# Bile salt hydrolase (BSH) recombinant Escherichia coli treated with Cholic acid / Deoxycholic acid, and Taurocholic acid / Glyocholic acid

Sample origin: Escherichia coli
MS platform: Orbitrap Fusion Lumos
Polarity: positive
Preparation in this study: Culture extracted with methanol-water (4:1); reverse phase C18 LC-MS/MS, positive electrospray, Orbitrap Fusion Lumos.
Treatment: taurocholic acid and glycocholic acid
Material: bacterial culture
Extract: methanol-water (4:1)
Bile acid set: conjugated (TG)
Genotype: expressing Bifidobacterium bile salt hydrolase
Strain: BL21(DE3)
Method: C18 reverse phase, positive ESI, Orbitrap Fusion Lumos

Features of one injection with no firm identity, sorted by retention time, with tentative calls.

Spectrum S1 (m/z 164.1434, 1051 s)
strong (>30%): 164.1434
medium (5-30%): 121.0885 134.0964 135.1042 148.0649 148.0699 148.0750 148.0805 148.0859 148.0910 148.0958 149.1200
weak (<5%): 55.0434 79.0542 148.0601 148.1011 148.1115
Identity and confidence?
Ion formula C11H18N+; adduct and structure open.

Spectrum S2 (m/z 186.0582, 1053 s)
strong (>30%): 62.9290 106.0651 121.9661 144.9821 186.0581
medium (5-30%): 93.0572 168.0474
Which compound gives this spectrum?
Likely metal adduct ion. Estimated probability 0.51.

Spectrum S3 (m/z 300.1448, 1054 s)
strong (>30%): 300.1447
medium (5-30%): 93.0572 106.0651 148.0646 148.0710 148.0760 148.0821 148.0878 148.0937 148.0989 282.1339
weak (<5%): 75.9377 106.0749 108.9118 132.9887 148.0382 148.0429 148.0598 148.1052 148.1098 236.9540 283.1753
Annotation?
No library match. No confident formula. Neutral losses: H2O to 282.1339. By mass alone: 106.0651 C7H8N+.

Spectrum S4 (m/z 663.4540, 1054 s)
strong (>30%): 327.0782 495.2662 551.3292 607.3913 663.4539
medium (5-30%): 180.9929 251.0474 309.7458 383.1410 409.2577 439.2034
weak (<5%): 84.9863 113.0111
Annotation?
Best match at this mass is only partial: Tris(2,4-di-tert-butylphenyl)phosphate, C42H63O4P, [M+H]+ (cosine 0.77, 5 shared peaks). No confident formula. Neutral losses: C4H8 to 607.3913.

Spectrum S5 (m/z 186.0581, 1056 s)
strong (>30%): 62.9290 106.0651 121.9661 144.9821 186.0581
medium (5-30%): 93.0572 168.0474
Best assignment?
Likely metal adduct ion. Estimated probability 0.51.

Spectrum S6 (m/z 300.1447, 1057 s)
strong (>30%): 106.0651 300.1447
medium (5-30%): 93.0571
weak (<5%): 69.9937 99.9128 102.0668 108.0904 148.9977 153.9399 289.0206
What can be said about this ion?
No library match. Tentative formulas, best first: C14H22NO6+, score 0.13. By mass alone: 106.0651 C7H8N+.

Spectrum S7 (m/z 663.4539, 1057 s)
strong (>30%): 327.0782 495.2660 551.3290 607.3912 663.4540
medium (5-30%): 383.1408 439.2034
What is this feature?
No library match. Tentative formulas, best first: C42H64O4P+, score 0.71. If right, neutral C42H63O4P, [M+H]+. Under C42H64O4P+: peaks explained: 607.3912 C38H56O4P+, 551.3290 C34H48O4P+, 495.2660 C30H40O4P+, 439.2034 C26H32O4P+, 383.1408 C22H24O4P+, 327.0782 C18H16O4P+. Neutral losses: C4H8 to 607.3912.

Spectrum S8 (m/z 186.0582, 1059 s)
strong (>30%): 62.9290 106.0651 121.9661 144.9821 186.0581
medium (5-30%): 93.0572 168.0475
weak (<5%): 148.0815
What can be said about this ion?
Likely metal adduct ion. Estimated probability 0.51.

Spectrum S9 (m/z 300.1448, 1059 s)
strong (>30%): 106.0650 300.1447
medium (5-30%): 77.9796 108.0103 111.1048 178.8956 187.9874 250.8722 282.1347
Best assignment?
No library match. Tentative formulas, best first: C14H22NO6+, score 0.48. Neutral losses: H2O to 282.1347. By mass alone: 106.0650 C7H8N+.

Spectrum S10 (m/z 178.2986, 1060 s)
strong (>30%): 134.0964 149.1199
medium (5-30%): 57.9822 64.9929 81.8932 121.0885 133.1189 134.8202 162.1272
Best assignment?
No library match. No confident formula.

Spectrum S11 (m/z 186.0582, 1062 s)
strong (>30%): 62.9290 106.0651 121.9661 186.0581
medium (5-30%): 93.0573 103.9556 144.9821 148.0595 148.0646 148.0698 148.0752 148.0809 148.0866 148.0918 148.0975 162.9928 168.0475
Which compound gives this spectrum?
Likely metal adduct ion. Estimated probability 0.51.

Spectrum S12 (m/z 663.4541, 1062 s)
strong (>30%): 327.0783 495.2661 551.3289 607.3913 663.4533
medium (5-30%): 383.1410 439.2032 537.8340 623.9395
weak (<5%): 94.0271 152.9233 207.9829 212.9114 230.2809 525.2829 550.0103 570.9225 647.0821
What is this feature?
[M+H]+ of C42H63O4P, probably Tris(2,4-di-tert-butylphenyl)phosphate, CC(C)(C)c1ccc(OP(=O)(Oc2ccc(C(C)(C)C)cc2C(C)(C)C)Oc2ccc(C(C)(C)C)cc2C(C)(C)C)c(C(C)(C)C)c1. Likely class: Organic phosphoric acids and derivatives. Estimated probability 0.76.
Annotated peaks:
  327.0783 C18H16O4P+
  383.1410 C22H24O4P+
  439.2032 C26H32O4P+
  495.2661 C30H40O4P+
  551.3289 C34H48O4P+
  607.3913 C38H56O4P+ loss of C4H8
  663.4533 C42H64O4P+ (precursor)
Candidates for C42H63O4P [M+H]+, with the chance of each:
  0.76 Tris(2,4-di-tert-butylphenyl)phosphate, CC(C)(C)c1ccc(OP(=O)(Oc2ccc(C(C)(C)C)cc2C(C)(C)C)Oc2ccc(C(C)(C)C)cc2C(C)(C)C)c(C(C)(C)C)c1
  0.04 tris(3,5-ditert-butylphenyl) phosphate, CC(C)(C)c1cc(OP(=O)(Oc2cc(C(C)(C)C)cc(C(C)(C)C)c2)Oc2cc(C(C)(C)C)cc(C(C)(C)C)c2)cc(C(C)(C)C)c1
  0.20 not listed

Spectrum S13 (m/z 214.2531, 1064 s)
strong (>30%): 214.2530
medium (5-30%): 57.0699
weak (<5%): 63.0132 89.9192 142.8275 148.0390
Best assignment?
Ion formula C14H32N+; adduct and structure open.

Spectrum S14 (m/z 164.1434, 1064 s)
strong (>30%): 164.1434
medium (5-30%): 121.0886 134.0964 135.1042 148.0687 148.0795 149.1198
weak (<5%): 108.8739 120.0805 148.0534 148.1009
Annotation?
Ion formula C11H18N+; adduct and structure open. This scan alone may not settle the call.

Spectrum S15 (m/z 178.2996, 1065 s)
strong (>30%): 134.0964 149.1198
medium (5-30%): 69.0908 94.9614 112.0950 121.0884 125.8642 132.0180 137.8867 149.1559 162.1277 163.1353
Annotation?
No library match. No confident formula.
